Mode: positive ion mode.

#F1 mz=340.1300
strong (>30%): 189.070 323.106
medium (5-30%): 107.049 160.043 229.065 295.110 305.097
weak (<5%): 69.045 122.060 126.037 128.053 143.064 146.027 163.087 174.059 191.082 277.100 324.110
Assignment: Likely CC1(C)SC(CNC(=O)C(N)c2ccc(O)cc2)NC1C(=O)O (C15H21N3O4S, [M+H]+). Estimated probability 0.73. It comes off at 0.6 min.
Structure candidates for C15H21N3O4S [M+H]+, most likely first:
- CC1(C)SC(CNC(=O)C(N)c2ccc(O)cc2)NC1C(=O)O (0.73)
- other (0.27)
Peaks:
- 69.045 C3H5N2+
- 107.049 C7H7O+
- 122.060 C7H8NO+ (piece *C(N)c1ccc(O)cc1)
- 126.037 C6H8NS+
- 160.043 C6H10NO2S+ (piece *C1NC(C(=O)O)C(C)(C)S1)
- 174.059 C7H12NO2S+ (piece *CC1NC(C(=O)O)C(C)(C)S1)
- 189.070 C7H13N2O2S+ (piece *NCC1NC(C(=O)O)C(C)(C)S1)
- 191.082 C10H11N2O2+
- 229.065 C9H13N2O3S+
- 305.097 C15H17N2O3S+ (H2O + NH3 lost)
- 323.106 C15H19N2O4S+ (NH3 lost)

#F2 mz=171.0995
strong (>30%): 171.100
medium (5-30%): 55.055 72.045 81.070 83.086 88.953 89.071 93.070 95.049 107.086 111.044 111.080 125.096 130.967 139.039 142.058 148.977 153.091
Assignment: Low-mass fragments fit 111.044 C6H7O2+, 95.049 C6H7O+. No formula scored well. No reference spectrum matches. It comes off at 1.5 min.

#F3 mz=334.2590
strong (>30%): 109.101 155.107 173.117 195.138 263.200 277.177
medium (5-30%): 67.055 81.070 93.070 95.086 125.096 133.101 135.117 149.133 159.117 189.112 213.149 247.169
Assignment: Tentatively the lipid FA 17:1;O3 (C17H32O5, [M+NH4]+). Estimated probability 0.50. It comes off at 3.5 min.
Peaks:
- 67.055 C5H7+
- 81.070 C6H9+
- 93.070 C7H9+
- 95.086 C7H11+
- 109.101 C8H13+
- 125.096 C8H13O+
- 133.101 C10H13+
- 135.117 C10H15+
- 149.133 C11H17+
- 155.107 C9H15O2+
- 159.117 C12H15+
- 173.117 C9H17O3+
- 189.112 C9H17O4+
- 263.200 C17H27O2+ (H9NO3 lost)

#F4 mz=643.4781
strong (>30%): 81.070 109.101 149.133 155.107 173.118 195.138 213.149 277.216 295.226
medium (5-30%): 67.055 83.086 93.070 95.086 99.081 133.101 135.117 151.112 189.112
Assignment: Tentative composition C36H67O9+. Another ion of the same compound would help confirm this. Estimated probability 0.87. It comes off at 3.8 min.
Peaks:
- 67.055 C5H7+
- 81.070 C6H9+
- 83.086 C6H11+
- 93.070 C7H9+
- 95.086 C7H11+
- 99.081 C6H11O+
- 109.101 C8H13+
- 133.101 C10H13+
- 135.117 C10H15+
- 149.133 C11H17+
- 151.112 C10H15O+
- 155.107 C9H15O2+
- 173.118 C9H17O3+
- 189.112 C9H17O4+
- 195.138 C12H19O2+
- 213.149 C12H21O3+
- 277.216 C18H29O2+
- 295.226 C18H31O3+

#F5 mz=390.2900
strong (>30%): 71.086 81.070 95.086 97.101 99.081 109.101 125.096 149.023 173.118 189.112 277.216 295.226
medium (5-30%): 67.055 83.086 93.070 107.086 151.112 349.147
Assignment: Low-mass fragments fit 173.118 C9H17O3+, 109.101 C8H13+, 107.086 C8H11+, 99.081 C6H11O+, 97.101 C7H13+, 95.086 C7H11+, 93.070 C7H9+, 83.086 C6H11+, 81.070 C6H9+, 71.086 C5H11+, 67.055 C5H7+. No formula scored well. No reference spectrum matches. It comes off at 4.3 min.

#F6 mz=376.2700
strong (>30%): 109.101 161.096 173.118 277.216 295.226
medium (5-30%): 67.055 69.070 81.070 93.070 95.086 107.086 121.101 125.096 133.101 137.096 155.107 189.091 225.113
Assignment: Formula candidates: C19H38NO6+, score 0.72. Assuming C19H38NO6+: fragment formulas: 295.226 C18H31O3+, 277.216 C18H29O2+, 189.091 C12H13O2+, 173.118 C9H17O3+, 161.096 C11H13O+, 155.107 C9H15O2+, 137.096 C9H13O+, 133.101 C10H13+, 125.096 C8H13O+, 109.101 C8H13+, 107.086 C8H11+, 95.086 C7H11+, 93.070 C7H9+, 81.070 C6H9+, 69.070 C5H9+, 67.055 C5H7+. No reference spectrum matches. It comes off at 4.5 min.

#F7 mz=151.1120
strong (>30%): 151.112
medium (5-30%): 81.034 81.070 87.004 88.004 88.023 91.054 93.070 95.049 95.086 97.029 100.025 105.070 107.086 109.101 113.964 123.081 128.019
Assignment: The ion is C10H15O+. Estimated probability 1.00. It comes off at 4.7 min.
Peaks:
- 81.034 C5H5O+ (C5H10 lost)
- 81.070 C6H9+ (C4H6O lost)
- 91.054 C7H7+ (C3H8O lost)
- 93.070 C7H9+ (C3H6O lost)
- 95.049 C6H7O+ (C4H8 lost)
- 95.086 C7H11+ (C3H4O lost)
- 105.070 C8H9+ (C2H6O lost)
- 107.086 C8H11+ (C2H4O lost)
- 109.101 C8H13+ (C2H2O lost)
- 123.081 C8H11O+ (C2H4 lost)
- 151.112 C10H15O+ precursor

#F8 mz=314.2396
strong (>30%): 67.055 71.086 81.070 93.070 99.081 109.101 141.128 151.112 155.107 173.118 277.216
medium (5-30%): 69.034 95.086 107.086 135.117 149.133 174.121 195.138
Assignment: Low-mass fragments fit 109.101 C8H13+, 107.086 C8H11+, 99.081 C6H11O+, 95.086 C7H11+, 93.070 C7H9+, 81.070 C6H9+, 71.086 C5H11+, 69.034 C4H5O+, 67.055 C5H7+. No formula scored well. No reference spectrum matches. It comes off at 4.7 min.

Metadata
Species: Homo sapiens
Acquired on: Q Exactive
Method: C18 positive ESI, Q Exactive
Clinical group: healthy
Extract: ethanol-water (9:1)
Material: vagina
Study: Amerindians UrbanizationGradient
Tags: feces, urine, skin, urban
